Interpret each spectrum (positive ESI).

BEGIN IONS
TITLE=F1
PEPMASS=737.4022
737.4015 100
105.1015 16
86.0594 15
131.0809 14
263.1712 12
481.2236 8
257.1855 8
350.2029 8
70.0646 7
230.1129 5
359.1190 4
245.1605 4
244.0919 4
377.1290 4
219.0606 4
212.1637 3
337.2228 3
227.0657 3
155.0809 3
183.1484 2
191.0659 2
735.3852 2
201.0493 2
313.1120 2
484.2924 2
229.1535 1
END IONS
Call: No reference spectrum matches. No formula scored well. Fragments with one fitting formula: 105.1015 C4H13N2O+, 86.0594 C4H8NO+, 70.0646 C4H8N+. tR 276 s.

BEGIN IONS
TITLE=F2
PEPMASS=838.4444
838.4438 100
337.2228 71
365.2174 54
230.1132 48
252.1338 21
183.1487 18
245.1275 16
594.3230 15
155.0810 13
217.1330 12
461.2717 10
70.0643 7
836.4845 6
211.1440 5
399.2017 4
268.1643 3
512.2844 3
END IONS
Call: Likely formula C41H59N9O10 ([M+H]+, ion C41H60N9O10+). Class: Peptidomimetics. tR 276 s.
Ranked candidates for C41H59N9O10 [M+H]+: 43% CCC(C)C(NC(=O)C1CCCN1C(=O)CNC(=O)C1CCCN1C(=O)C(Cc1ccccc1)NC(=O)C1CCCN1)C(=O)N1CCCC1C(=O)NC(CC(N)=O)C(=O)O | 3% CC(C)CC(NC(=O)C1CCCN1C(=O)CNC(=O)C1CCCN1C(=O)C(Cc1ccccc1)NC(=O)C1CCCN1)C(=O)N1CCCC1C(=O)NC(CC(N)=O)C(=O)O (in silico) | 54% not listed
Peak assignments: 838.4438 = C41H60N9O10+ (precursor) | 252.1338 = C12H18N3O3+ | 245.1275 = C14H17N2O2+ | 217.1330 = C13H17N2O+ | 211.1440 = C11H19N2O2+ | 183.1487 = C10H19N2O+ | 155.0810 = C7H11N2O2+ | 70.0643 = C4H8N+

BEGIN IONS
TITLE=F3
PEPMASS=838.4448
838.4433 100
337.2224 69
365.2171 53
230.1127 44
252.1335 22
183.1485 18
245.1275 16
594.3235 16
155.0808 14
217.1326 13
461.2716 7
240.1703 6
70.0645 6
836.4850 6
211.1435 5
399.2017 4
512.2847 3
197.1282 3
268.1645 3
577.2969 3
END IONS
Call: Likely formula C41H59N9O10 ([M+H]+, ion C41H60N9O10+). Class: Peptidomimetics. tR 278 s.
Ranked candidates for C41H59N9O10 [M+H]+: 43% CCC(C)C(NC(=O)C1CCCN1C(=O)CNC(=O)C1CCCN1C(=O)C(Cc1ccccc1)NC(=O)C1CCCN1)C(=O)N1CCCC1C(=O)NC(CC(N)=O)C(=O)O | 3% CC(C)CC(NC(=O)C1CCCN1C(=O)CNC(=O)C1CCCN1C(=O)C(Cc1ccccc1)NC(=O)C1CCCN1)C(=O)N1CCCC1C(=O)NC(CC(N)=O)C(=O)O (in silico) | 54% not listed
Peak assignments: 838.4433 = C41H60N9O10+ (precursor) | 252.1335 = C12H18N3O3+ | 240.1703 = C12H22N3O2+ | 217.1326 = C13H17N2O+ | 211.1435 = C11H19N2O2+ | 197.1282 = C10H17N2O2+ | 183.1485 = C10H19N2O+ | 155.0808 = C7H11N2O2+ | 70.0645 = C4H8N+

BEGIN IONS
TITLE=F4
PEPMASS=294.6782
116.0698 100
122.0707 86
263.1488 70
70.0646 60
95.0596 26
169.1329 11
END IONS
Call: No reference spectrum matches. No formula scored well. Fragments with one fitting formula: 70.0646 C4H8N+. tR 279 s.

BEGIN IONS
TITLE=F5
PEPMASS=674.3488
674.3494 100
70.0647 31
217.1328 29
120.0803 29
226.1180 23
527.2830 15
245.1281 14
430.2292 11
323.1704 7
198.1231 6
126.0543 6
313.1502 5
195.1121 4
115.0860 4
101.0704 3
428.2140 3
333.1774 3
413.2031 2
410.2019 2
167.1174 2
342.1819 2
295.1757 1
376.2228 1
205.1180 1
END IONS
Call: [M+H]+ of C32H47N7O9; probably CC(C)C(NC(=O)C(CO)NC(=O)C(CCC(N)=O)NC(=O)C1CCCN1C(=O)C1CCCN1C(=O)C(N)Cc1ccccc1)C(=O)O or a near isomer. Class: Polypeptides. tR 281 s.
Ranked candidates for C32H47N7O9 [M+H]+: 76% CC(C)C(NC(=O)C(CO)NC(=O)C(CCC(N)=O)NC(=O)C1CCCN1C(=O)C1CCCN1C(=O)C(N)Cc1ccccc1)C(=O)O | 24% not listed
Peak assignments: 674.3494 = C32H48N7O9+ (precursor) | 245.1281 = C14H17N2O2+ | 226.1180 = C10H16N3O3+ | 217.1328 = C13H17N2O+ | 198.1231 = C9H16N3O2+ | 195.1121 = C10H15N2O2+ | 167.1174 = C9H15N2O+ | 126.0543 = C6H8NO2+ | 120.0803 = C8H10N+ | 115.0860 = C5H11N2O+ | 101.0704 = C4H9N2O+ | 70.0647 = C4H8N+

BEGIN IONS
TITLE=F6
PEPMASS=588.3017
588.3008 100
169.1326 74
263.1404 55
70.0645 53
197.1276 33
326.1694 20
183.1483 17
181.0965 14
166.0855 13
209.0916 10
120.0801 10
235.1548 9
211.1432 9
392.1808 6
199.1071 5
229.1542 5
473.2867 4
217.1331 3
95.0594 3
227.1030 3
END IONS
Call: Tentatively CC(C)C(NC(=O)C1CCCN1)C(=O)NC(CCC(=O)O)C(=O)N1CCCC1C(=O)NC(Cc1ccccc1)C(=O)O or a related isomer (C29H41N5O8, [M+H]+). tR 282 s.
Ranked candidates for C29H41N5O8 [M+H]+: 50% CC(C)C(NC(=O)C1CCCN1)C(=O)NC(CCC(=O)O)C(=O)N1CCCC1C(=O)NC(Cc1ccccc1)C(=O)O | 50% not listed
Peak assignments: 588.3008 = C29H42N5O8+ (precursor) | 326.1694 = C15H24N3O5+ | 229.1542 = C11H21N2O3+ | 217.1331 = C13H17N2O+ | 211.1432 = C11H19N2O2+ | 209.0916 = C10H13N2O3+ | 199.1071 = C9H15N2O3+ | 197.1276 = C10H17N2O2+ | 183.1483 = C10H19N2O+ | 181.0965 = C9H13N2O2+ | 169.1326 = C9H17N2O+ | 166.0855 = C9H12NO2+ | 120.0801 = C8H10N+ | 95.0594 = C5H7N2+ | 70.0645 = C4H8N+

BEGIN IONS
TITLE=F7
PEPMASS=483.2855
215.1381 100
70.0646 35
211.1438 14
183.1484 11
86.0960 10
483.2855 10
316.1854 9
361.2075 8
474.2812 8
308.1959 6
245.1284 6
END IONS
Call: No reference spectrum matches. No formula scored well. Fragments with one fitting formula: 86.0960 C5H12N+, 70.0646 C4H8N+. tR 282 s.

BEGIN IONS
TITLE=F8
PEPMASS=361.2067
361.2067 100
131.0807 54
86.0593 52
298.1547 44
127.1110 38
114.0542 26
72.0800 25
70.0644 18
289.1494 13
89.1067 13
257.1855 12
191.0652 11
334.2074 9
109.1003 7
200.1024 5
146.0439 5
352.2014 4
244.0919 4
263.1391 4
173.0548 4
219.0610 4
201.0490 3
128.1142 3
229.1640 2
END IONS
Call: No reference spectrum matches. No formula scored well. Fragments with one fitting formula: 89.1067 C4H13N2+, 86.0593 C4H8NO+, 72.0800 C4H10N+, 70.0644 C4H8N+. tR 283 s.

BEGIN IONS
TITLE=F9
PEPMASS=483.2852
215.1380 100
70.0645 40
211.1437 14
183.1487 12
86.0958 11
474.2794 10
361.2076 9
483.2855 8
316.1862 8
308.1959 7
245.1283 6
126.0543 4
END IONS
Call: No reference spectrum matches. No formula scored well. Fragments with one fitting formula: 86.0958 C5H12N+, 70.0645 C4H8N+. tR 283 s.

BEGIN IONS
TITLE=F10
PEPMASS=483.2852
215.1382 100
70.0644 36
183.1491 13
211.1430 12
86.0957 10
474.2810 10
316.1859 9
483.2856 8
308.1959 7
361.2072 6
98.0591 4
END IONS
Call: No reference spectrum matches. Ranked ion formulas (unconfirmed): C28H39N2O5+ (92% of fragment height). Fragments with one fitting formula: 86.0957 C5H12N+, 70.0644 C4H8N+. tR 284 s.

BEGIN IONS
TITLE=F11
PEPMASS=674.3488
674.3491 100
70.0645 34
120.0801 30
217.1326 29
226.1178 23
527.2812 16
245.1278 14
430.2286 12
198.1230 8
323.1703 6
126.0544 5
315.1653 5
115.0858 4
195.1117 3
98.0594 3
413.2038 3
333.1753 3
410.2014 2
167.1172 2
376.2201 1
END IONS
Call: [M+H]+ of C32H47N7O9; probably CC(C)C(NC(=O)C(CO)NC(=O)C(CCC(N)=O)NC(=O)C1CCCN1C(=O)C1CCCN1C(=O)C(N)Cc1ccccc1)C(=O)O or a near isomer. Class: Polypeptides. tR 285 s.
Ranked candidates for C32H47N7O9 [M+H]+: 76% CC(C)C(NC(=O)C(CO)NC(=O)C(CCC(N)=O)NC(=O)C1CCCN1C(=O)C1CCCN1C(=O)C(N)Cc1ccccc1)C(=O)O | 24% not listed
Peak assignments: 674.3491 = C32H48N7O9+ (precursor) | 333.1753 = C13H25N4O6+ | 245.1278 = C14H17N2O2+ | 226.1178 = C10H16N3O3+ | 217.1326 = C13H17N2O+ | 198.1230 = C9H16N3O2+ | 195.1117 = C10H15N2O2+ | 167.1172 = C9H15N2O+ | 126.0544 = C6H8NO2+ | 120.0801 = C8H10N+ | 115.0858 = C5H11N2O+ | 98.0594 = C5H8NO+ | 70.0645 = C4H8N+

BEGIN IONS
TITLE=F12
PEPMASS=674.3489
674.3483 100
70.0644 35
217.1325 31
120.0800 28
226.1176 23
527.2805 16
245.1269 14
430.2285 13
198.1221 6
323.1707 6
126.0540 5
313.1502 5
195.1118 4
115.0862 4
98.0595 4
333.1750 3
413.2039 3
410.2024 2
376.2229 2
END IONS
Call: [M+H]+ of C32H47N7O9; probably CC(C)C(NC(=O)C(CO)NC(=O)C(CCC(N)=O)NC(=O)C1CCCN1C(=O)C1CCCN1C(=O)C(N)Cc1ccccc1)C(=O)O or a near isomer. Class: Polypeptides. tR 286 s.
Ranked candidates for C32H47N7O9 [M+H]+: 76% CC(C)C(NC(=O)C(CO)NC(=O)C(CCC(N)=O)NC(=O)C1CCCN1C(=O)C1CCCN1C(=O)C(N)Cc1ccccc1)C(=O)O | 24% not listed
Peak assignments: 674.3483 = C32H48N7O9+ (precursor) | 245.1269 = C14H17N2O2+ | 226.1176 = C10H16N3O3+ | 217.1325 = C13H17N2O+ | 198.1221 = C9H16N3O2+ | 195.1118 = C10H15N2O2+ | 126.0540 = C6H8NO2+ | 120.0800 = C8H10N+ | 115.0862 = C5H11N2O+ | 98.0595 = C5H8NO+ | 70.0644 = C4H8N+

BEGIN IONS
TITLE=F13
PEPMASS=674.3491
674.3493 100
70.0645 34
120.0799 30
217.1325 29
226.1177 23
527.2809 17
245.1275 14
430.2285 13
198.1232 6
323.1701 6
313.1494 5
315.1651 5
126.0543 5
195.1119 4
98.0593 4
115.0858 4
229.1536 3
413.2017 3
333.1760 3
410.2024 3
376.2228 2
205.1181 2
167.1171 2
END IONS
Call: [M+H]+ of C32H47N7O9; probably CC(C)C(NC(=O)C(CO)NC(=O)C(CCC(N)=O)NC(=O)C1CCCN1C(=O)C1CCCN1C(=O)C(N)Cc1ccccc1)C(=O)O or a near isomer. Class: Polypeptides. tR 287 s.
Ranked candidates for C32H47N7O9 [M+H]+: 76% CC(C)C(NC(=O)C(CO)NC(=O)C(CCC(N)=O)NC(=O)C1CCCN1C(=O)C1CCCN1C(=O)C(N)Cc1ccccc1)C(=O)O | 24% not listed
Peak assignments: 674.3493 = C32H48N7O9+ (precursor) | 245.1275 = C14H17N2O2+ | 229.1536 = C11H21N2O3+ | 226.1177 = C10H16N3O3+ | 217.1325 = C13H17N2O+ | 198.1232 = C9H16N3O2+ | 195.1119 = C10H15N2O2+ | 167.1171 = C9H15N2O+ | 126.0543 = C6H8NO2+ | 120.0799 = C8H10N+ | 115.0858 = C5H11N2O+ | 98.0593 = C5H8NO+ | 70.0645 = C4H8N+

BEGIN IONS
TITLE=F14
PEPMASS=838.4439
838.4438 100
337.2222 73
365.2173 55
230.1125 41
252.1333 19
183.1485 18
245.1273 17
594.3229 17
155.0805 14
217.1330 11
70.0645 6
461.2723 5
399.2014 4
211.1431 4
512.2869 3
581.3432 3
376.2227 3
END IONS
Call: Likely formula C41H59N9O10 ([M+H]+, ion C41H60N9O10+). Class: Peptidomimetics. tR 288 s.
Ranked candidates for C41H59N9O10 [M+H]+: 43% CCC(C)C(NC(=O)C1CCCN1C(=O)CNC(=O)C1CCCN1C(=O)C(Cc1ccccc1)NC(=O)C1CCCN1)C(=O)N1CCCC1C(=O)NC(CC(N)=O)C(=O)O | 3% CC(C)CC(NC(=O)C1CCCN1C(=O)CNC(=O)C1CCCN1C(=O)C(Cc1ccccc1)NC(=O)C1CCCN1)C(=O)N1CCCC1C(=O)NC(CC(N)=O)C(=O)O (in silico) | 54% not listed
Peak assignments: 838.4438 = C41H60N9O10+ (precursor) | 217.1330 = C13H17N2O+ | 211.1431 = C11H19N2O2+ | 183.1485 = C10H19N2O+ | 155.0805 = C7H11N2O2+ | 70.0645 = C4H8N+

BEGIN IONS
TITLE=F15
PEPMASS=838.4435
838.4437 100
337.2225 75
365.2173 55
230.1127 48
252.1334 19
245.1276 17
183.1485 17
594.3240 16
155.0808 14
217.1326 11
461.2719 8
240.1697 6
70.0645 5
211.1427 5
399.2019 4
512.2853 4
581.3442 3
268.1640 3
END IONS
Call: Likely formula C41H59N9O10 ([M+H]+, ion C41H60N9O10+). Class: Peptidomimetics. tR 289 s.
Ranked candidates for C41H59N9O10 [M+H]+: 43% CCC(C)C(NC(=O)C1CCCN1C(=O)CNC(=O)C1CCCN1C(=O)C(Cc1ccccc1)NC(=O)C1CCCN1)C(=O)N1CCCC1C(=O)NC(CC(N)=O)C(=O)O | 3% CC(C)CC(NC(=O)C1CCCN1C(=O)CNC(=O)C1CCCN1C(=O)C(Cc1ccccc1)NC(=O)C1CCCN1)C(=O)N1CCCC1C(=O)NC(CC(N)=O)C(=O)O (in silico) | 54% not listed
Peak assignments: 838.4437 = C41H60N9O10+ (precursor) | 252.1334 = C12H18N3O3+ | 240.1697 = C12H22N3O2+ | 217.1326 = C13H17N2O+ | 183.1485 = C10H19N2O+ | 155.0808 = C7H11N2O2+ | 70.0645 = C4H8N+

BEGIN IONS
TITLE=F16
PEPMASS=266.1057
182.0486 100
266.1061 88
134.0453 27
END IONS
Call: Likely formula C11H15N5OS ([M+H]+, ion C11H16N5OS+). Class: Imidazopyrimidines. tR 290 s.
Ranked candidates for C11H15N5OS [M+H]+: 45% CSc1nc(NCC=C(C)CO)c2[nH]cnc2n1 | 55% not listed
Peak assignments: 266.1061 = C11H16N5OS+ (precursor) | 182.0486 = C6H8N5S+ | 134.0453 = C5H4N5+

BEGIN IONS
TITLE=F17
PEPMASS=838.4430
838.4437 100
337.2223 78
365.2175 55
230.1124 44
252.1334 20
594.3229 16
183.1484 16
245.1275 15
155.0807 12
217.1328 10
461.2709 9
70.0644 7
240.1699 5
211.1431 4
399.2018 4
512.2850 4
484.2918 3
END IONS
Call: Likely formula C41H59N9O10 ([M+H]+, ion C41H60N9O10+). Class: Peptidomimetics. tR 290 s.
Ranked candidates for C41H59N9O10 [M+H]+: 43% CCC(C)C(NC(=O)C1CCCN1C(=O)CNC(=O)C1CCCN1C(=O)C(Cc1ccccc1)NC(=O)C1CCCN1)C(=O)N1CCCC1C(=O)NC(CC(N)=O)C(=O)O | 3% CC(C)CC(NC(=O)C1CCCN1C(=O)CNC(=O)C1CCCN1C(=O)C(Cc1ccccc1)NC(=O)C1CCCN1)C(=O)N1CCCC1C(=O)NC(CC(N)=O)C(=O)O (in silico) | 54% not listed
Peak assignments: 838.4437 = C41H60N9O10+ (precursor) | 252.1334 = C12H18N3O3+ | 245.1275 = C14H17N2O2+ | 240.1699 = C12H22N3O2+ | 217.1328 = C13H17N2O+ | 211.1431 = C11H19N2O2+ | 183.1484 = C10H19N2O+ | 155.0807 = C7H11N2O2+ | 70.0644 = C4H8N+

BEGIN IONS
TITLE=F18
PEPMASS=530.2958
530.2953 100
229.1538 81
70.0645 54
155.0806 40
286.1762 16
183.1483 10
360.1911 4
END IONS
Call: Tentatively CCC(C)C(NC(=O)C1CCCN1C(=O)C(Cc1ccccc1)NC(=O)C1CCCN1C(=O)CN)C(=O)O or a related isomer (C27H39N5O6, [M+H]+). Class: Polypeptides. tR 290 s.
Ranked candidates for C27H39N5O6 [M+H]+: 30% CC(C)CC(NC(=O)C1CCCN1C(=O)C(Cc1ccccc1)NC(=O)C1CCCN1C(=O)CN)C(=O)O | 21% CCC(C)C(NC(=O)C1CCCN1C(=O)C(Cc1ccccc1)NC(=O)C1CCCN1C(=O)CN)C(=O)O | 49% not listed
Peak assignments: 530.2953 = C27H40N5O6+ (precursor) | 229.1538 = C11H21N2O3+ | 183.1483 = C10H19N2O+ | 155.0806 = C7H11N2O2+ | 70.0645 = C4H8N+

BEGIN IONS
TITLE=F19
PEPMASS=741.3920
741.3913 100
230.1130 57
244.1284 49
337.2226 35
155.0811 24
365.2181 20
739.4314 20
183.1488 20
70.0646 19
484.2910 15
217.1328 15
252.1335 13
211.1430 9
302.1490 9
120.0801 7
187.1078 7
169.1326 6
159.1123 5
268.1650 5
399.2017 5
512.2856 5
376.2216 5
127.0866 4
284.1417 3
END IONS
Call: Tentatively CCC(C)C(NC(=O)C1CCCN1C(=O)CNC(=O)C1CCCN1C(=O)C(N)Cc1ccccc1)C(=O)N1CCCC1C(=O)NC(CC(N)=O)C(=O)O or a related isomer (C36H52N8O9, [M+H]+). tR 293 s.
Ranked candidates for C36H52N8O9 [M+H]+: 15% CCC(C)C(NC(=O)C1CCCN1C(=O)CNC(=O)C1CCCN1C(=O)C(N)Cc1ccccc1)C(=O)N1CCCC1C(=O)NC(CC(N)=O)C(=O)O | 85% not listed
Peak assignments: 741.3913 = C36H53N8O9+ (precursor) | 268.1650 = C13H22N3O3+ | 252.1335 = C12H18N3O3+ | 217.1328 = C13H17N2O+ | 211.1430 = C11H19N2O2+ | 187.1078 = C8H15N2O3+ | 183.1488 = C10H19N2O+ | 169.1326 = C9H17N2O+ | 159.1123 = C7H15N2O2+ | 155.0811 = C7H11N2O2+ | 127.0866 = C6H11N2O+ | 120.0801 = C8H10N+ | 70.0646 = C4H8N+

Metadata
Species: Burkholderia cenocepacia
MS platform: impact II
Preparation in this study: Cultures extracted by ethyl acetate liquid-liquid or C18 SPE; dried extracts in 80% MeOH; Kinetex C18 UHPLC, water/MeCN with formic acid, Bruker Impact II Qq-TOF, positive ESI, data-dependent MS/MS.
Extract: C18 solid-phase extraction
Medium: LB
Time: 48 h
Dose: 30 uM
Strain: K56-2
Project: Burkholderia trimethoprim SCFM2vsLB
Accession: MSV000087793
